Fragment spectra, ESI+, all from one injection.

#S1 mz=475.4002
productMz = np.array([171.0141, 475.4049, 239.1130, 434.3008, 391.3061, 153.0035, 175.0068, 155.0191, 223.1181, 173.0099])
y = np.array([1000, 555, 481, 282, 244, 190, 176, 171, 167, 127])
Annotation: No confident match or formula. Retention time: 8.1 min.

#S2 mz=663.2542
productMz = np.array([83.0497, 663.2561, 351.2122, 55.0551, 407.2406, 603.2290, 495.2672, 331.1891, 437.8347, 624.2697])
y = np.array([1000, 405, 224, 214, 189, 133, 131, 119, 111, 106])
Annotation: Formula candidates: C38H40NaO9+ (score 0.65, explains 57%). The first would be C38H40O9 as [M+Na]+. Assuming C38H40NaO9+: main product ions: 351.2122 C27H27+, 83.0497 C5H7O+, 55.0551 C4H7+. Retention time: 8.1 min.

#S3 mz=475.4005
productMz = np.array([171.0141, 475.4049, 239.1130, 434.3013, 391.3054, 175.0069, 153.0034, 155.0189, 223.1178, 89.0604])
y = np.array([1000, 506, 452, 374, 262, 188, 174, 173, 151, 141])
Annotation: Fragments with one fitting formula: 89.0604 C4H9O2+. Retention time: 8.2 min.

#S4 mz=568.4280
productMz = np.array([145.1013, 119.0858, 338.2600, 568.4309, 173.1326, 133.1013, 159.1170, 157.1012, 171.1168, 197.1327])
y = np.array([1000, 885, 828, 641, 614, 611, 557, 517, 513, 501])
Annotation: Fragments with one fitting formula: 173.1326 C13H17+, 171.1168 C13H15+, 159.1170 C12H15+, 157.1012 C12H13+, 145.1013 C11H13+, 133.1013 C10H13+, 119.0858 C9H11+. Formula candidates: C36H59NO2P+ (score 0.13, explains 100%). Retention time: 8.2 min.

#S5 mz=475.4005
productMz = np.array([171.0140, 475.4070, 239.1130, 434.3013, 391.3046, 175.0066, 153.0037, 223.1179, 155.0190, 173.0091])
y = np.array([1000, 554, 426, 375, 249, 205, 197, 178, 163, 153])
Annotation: Fragments with one fitting formula: 173.0091 C6H5O6+. Retention time: 8.2 min.

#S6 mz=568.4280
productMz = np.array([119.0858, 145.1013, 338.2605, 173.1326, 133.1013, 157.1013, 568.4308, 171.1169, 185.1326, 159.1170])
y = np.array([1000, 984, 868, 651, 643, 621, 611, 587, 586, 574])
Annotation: Fragments with one fitting formula: 173.1326 C13H17+, 171.1169 C13H15+, 159.1170 C12H15+, 157.1013 C12H13+, 145.1013 C11H13+, 133.1013 C10H13+, 119.0858 C9H11+. Formula candidates: C36H59NO2P+ (score 0.13, explains 100%). Retention time: 8.2 min.

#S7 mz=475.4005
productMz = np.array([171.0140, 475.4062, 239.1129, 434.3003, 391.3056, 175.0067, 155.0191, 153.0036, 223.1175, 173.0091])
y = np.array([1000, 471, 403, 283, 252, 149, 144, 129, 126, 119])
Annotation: Fragments with one fitting formula: 173.0091 C6H5O6+. Retention time: 8.2 min.

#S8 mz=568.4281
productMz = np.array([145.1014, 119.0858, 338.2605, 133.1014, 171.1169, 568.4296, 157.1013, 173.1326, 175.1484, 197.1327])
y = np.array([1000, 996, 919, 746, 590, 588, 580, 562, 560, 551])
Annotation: Fragments with one fitting formula: 173.1326 C13H17+, 171.1169 C13H15+, 157.1013 C12H13+, 145.1014 C11H13+, 133.1014 C10H13+, 119.0858 C9H11+. Formula candidates: C36H59NO2P+ (score 0.13, explains 100%). Retention time: 8.2 min.

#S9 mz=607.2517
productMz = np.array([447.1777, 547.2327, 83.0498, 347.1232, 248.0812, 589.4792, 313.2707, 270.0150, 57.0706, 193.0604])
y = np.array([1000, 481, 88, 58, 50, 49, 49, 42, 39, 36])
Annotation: Tentative composition C32H40NaO10+. (p = 0.61). Retention time: 8.2 min.
Peaks:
- 83.0498 C5H7O+
- 447.1777 C25H28NaO6+

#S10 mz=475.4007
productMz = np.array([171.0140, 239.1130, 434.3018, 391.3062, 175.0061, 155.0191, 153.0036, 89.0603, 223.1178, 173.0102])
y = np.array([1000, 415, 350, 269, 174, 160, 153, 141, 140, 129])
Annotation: Fragments with one fitting formula: 89.0603 C4H9O2+. Retention time: 8.2 min.

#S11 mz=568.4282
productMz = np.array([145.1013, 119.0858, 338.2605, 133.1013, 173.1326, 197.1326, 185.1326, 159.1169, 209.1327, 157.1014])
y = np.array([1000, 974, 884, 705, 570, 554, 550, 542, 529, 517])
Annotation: Fragments with one fitting formula: 173.1326 C13H17+, 159.1169 C12H15+, 157.1014 C12H13+, 145.1013 C11H13+, 133.1013 C10H13+, 119.0858 C9H11+. Formula candidates: C36H59NO2P+ (score 0.12, explains 100%). Retention time: 8.2 min.

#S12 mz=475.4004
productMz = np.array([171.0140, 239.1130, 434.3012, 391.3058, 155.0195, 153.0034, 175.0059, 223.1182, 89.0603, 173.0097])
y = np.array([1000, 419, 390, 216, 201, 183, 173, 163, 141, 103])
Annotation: Fragments with one fitting formula: 89.0603 C4H9O2+. Retention time: 8.2 min.

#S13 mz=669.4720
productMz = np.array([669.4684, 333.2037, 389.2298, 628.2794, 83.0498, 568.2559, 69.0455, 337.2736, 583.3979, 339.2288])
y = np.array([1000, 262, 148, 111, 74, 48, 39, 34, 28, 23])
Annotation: Fragments with one fitting formula: 83.0498 C5H7O+, 69.0455 C3H5N2+. Retention time: 8.2 min.

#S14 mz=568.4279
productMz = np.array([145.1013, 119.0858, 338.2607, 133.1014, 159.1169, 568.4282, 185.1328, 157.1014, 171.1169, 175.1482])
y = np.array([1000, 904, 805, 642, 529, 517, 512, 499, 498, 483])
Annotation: Fragments with one fitting formula: 171.1169 C13H15+, 159.1169 C12H15+, 157.1014 C12H13+, 145.1013 C11H13+, 133.1014 C10H13+, 119.0858 C9H11+. Formula candidates: C36H59NO2P+ (score 0.13, explains 100%). Retention time: 8.2 min.

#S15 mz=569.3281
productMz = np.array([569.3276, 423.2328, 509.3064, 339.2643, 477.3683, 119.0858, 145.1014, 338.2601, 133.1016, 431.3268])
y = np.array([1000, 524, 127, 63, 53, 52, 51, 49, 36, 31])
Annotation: Precursor loses C2H4O2 to 509.3064. Fragments with one fitting formula: 145.1014 C11H13+, 133.1016 C10H13+, 119.0858 C9H11+. Formula candidates: C25H49N2O12+ (score 0.19, explains 95%). Retention time: 8.2 min.

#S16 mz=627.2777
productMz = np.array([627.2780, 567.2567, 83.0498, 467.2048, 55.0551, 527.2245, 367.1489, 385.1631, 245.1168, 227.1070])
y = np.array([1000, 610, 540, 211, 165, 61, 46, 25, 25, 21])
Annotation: Tentative composition C32H44NaO11+. (p = 0.71). Retention time: 8.3 min.
Peaks:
- 55.0551 C4H7+
- 83.0498 C5H7O+
- 245.1168 C15H17O3+
- 527.2245 C27H36NaO9+
- 567.2567 C30H40NaO9+
- 627.2780 C32H44NaO11+ precursor

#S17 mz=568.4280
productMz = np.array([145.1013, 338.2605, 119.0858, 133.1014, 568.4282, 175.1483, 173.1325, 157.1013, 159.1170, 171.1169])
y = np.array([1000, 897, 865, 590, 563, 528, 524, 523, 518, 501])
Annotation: Fragments with one fitting formula: 173.1325 C13H17+, 171.1169 C13H15+, 159.1170 C12H15+, 157.1013 C12H13+, 145.1013 C11H13+, 133.1014 C10H13+, 119.0858 C9H11+. Formula candidates: C36H59NO2P+ (score 0.14, explains 100%). Retention time: 8.3 min.

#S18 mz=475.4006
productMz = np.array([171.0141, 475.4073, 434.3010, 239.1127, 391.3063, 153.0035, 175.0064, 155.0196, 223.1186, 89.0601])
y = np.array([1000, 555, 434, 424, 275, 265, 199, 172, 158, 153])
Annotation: Fragments with one fitting formula: 89.0601 C4H9O2+. Retention time: 8.3 min.

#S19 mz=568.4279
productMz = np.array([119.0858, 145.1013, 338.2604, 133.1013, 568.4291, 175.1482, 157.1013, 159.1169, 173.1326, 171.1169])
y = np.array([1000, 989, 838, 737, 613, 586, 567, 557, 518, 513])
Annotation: Fragments with one fitting formula: 173.1326 C13H17+, 171.1169 C13H15+, 159.1169 C12H15+, 157.1013 C12H13+, 145.1013 C11H13+, 133.1013 C10H13+, 119.0858 C9H11+. Formula candidates: C36H59NO2P+ (score 0.14, explains 100%). Retention time: 8.3 min.

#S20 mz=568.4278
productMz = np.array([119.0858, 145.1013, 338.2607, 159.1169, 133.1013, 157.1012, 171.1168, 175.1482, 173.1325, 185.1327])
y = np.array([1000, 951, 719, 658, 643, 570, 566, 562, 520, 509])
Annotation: Fragments with one fitting formula: 173.1325 C13H17+, 171.1168 C13H15+, 159.1169 C12H15+, 157.1012 C12H13+, 145.1013 C11H13+, 133.1013 C10H13+, 119.0858 C9H11+. Formula candidates: C36H59NO2P+ (score 0.13, explains 100%). Retention time: 8.3 min.

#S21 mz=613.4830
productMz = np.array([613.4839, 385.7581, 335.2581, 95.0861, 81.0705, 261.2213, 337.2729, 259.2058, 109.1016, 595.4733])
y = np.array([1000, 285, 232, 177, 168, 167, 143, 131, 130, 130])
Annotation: Ion formula C39H65O5+; adduct and structure open. (p = 0.91). Retention time: 8.4 min.
Peaks:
- 81.0705 C6H9+
- 95.0861 C7H11+
- 109.1016 C8H13+
- 259.2058 C18H27O+
- 261.2213 C18H29O+
- 335.2581 C21H35O3+
- 337.2729 C21H37O3+
- 595.4733 C39H63O4+
- 613.4839 C39H65O5+ precursor

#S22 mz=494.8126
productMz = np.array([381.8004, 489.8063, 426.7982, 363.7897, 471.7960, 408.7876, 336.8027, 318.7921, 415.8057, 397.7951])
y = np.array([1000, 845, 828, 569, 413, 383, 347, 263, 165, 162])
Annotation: Reads as inorganic or metal-containing ion. (p = 0.80). Retention time: 8.5 min.

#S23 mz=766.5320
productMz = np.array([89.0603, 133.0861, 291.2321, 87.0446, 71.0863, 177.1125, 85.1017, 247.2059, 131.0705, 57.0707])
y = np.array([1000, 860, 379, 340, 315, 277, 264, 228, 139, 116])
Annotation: Tentatively CCCCCCCCCc1ccc(OCCOCCOCCOCCOCCOCCOCCOCCOCCOCCOCCOCCO)cc1 or a related isomer (C39H72O13, [M+NH4]+). (p = 0.52). Retention time: 8.5 min.
Peaks:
- 57.0707 C4H9+
- 71.0863 C5H11+
- 85.1017 C6H13+
- 87.0446 C4H7O2+
- 89.0603 C4H9O2+
- 131.0705 C6H11O3+
- 133.0861 C6H13O3+
- 177.1125 C8H17O4+
- 247.2059 C17H27O+
- 291.2321 C19H31O2+
Candidates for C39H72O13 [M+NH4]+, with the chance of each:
- CCCCCCCCCc1ccc(OCCOCCOCCOCCOCCOCCOCCOCCOCCOCCOCCOCCO)cc1 0.33
- CCCCCCC(C)(C)c1ccc(OCCOCCOCCOCCOCCOCCOCCOCCOCCOCCOCCOCCO)cc1 0.04
- something else 0.63

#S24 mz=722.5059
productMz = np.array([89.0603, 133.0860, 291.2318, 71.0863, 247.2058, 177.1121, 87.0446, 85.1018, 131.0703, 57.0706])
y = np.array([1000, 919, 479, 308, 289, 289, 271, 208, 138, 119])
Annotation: Tentatively CCCCCCCCCc1ccc(OCCOCCOCCOCCOCCOCCOCCOCCOCCOCCOCCO)cc1 or a related isomer (C37H68O12, [M+NH4]+). (p = 0.52). Retention time: 8.5 min.
Peaks:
- 57.0706 C4H9+
- 71.0863 C5H11+
- 85.1018 C6H13+
- 87.0446 C4H7O2+
- 89.0603 C4H9O2+
- 131.0703 C6H11O3+
- 133.0860 C6H13O3+
- 177.1121 C8H17O4+
- 247.2058 C17H27O+
- 291.2318 C19H31O2+
Candidates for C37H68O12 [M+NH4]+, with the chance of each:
- CCCCCCCCCc1ccc(OCCOCCOCCOCCOCCOCCOCCOCCOCCOCCOCCO)cc1 0.37
- CCCCCCC(C)(C)c1ccc(OCCOCCOCCOCCOCCOCCOCCOCCOCCOCCOCCO)cc1 0.11
- CCC(C)CCC(CC)c1ccc(OCCOCCOCCOCCOCCOCCOCCOCCOCCOCCOCCO)cc1 0.06
- something else 0.46

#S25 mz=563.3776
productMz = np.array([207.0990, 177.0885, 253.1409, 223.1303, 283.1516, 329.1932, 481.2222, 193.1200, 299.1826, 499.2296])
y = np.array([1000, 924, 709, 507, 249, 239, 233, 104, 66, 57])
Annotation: Formula candidates: C27H56NaO10+ (score 0.16, explains 82%). Retention time: 8.5 min.

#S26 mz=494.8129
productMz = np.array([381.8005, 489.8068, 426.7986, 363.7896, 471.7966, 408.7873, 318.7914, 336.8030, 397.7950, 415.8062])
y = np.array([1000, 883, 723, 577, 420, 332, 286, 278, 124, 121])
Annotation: Reads as inorganic or metal-containing ion. (p = 0.80). Retention time: 8.5 min.

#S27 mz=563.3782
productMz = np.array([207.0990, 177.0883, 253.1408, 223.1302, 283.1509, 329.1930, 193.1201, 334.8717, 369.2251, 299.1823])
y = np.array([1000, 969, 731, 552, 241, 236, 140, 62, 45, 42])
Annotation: Formula candidates: C27H56NaO10+ (score 0.09, explains 82%). Retention time: 8.5 min.

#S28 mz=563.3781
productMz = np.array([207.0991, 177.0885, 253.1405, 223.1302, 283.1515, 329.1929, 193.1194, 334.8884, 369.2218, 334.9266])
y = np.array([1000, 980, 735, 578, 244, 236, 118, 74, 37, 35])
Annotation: Formula candidates: C27H56NaO10+ (score 0.23, explains 85%). Retention time: 8.5 min.

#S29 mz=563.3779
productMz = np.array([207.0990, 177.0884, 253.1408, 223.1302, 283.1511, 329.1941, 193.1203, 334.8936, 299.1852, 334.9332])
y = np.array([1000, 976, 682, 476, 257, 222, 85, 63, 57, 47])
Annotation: Formula candidates: C27H56NaO10+ (score 0.12, explains 82%). Retention time: 8.6 min.

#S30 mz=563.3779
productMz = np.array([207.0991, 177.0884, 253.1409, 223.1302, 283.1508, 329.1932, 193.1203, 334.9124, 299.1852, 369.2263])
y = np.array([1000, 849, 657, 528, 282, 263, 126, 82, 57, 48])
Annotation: Formula candidates: C27H56NaO10+ (score 0.10, explains 76%). Retention time: 8.6 min.

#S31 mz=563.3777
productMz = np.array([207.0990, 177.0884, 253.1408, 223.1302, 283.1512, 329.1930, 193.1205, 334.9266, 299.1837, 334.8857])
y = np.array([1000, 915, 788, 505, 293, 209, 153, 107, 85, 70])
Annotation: Formula candidates: C27H56NaO10+ (score 0.19, explains 75%). Retention time: 8.6 min.

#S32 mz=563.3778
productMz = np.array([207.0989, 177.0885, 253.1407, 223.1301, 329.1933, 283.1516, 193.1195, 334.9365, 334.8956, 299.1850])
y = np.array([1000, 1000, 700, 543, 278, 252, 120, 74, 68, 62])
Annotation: Formula candidates: C27H56NaO10+ (score 0.33, explains 81%). Retention time: 8.6 min.

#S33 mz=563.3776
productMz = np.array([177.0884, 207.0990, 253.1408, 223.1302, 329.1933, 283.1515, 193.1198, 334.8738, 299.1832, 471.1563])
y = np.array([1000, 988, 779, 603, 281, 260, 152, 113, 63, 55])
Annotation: Formula candidates: C27H56NaO10+ (score 0.36, explains 79%). Retention time: 8.6 min.

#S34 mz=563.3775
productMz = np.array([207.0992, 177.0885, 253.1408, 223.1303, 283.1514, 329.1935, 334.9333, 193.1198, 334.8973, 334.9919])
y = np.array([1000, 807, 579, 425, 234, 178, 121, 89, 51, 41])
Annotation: Formula candidates: C27H56NaO10+ (score 0.34, explains 72%). Retention time: 8.6 min.

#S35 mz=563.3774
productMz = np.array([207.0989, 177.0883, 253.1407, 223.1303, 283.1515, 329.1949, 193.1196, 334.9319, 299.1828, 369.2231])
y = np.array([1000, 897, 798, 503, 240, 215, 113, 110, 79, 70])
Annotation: Formula candidates: C27H56NaO10+ (score 0.52, explains 79%). The first would be C27H56O10 as [M+Na]+. Assuming C27H56NaO10+: main product ions: 329.1949 C15H30NaO6+, 299.1828 C14H28NaO5+. Retention time: 8.6 min.

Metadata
Sample origin: Arnoglossum plantagineum
Mass spectrometer: Orbitrap Fusion
Run details: setting: botanical garden, adult live plants; material: flower
Dataset: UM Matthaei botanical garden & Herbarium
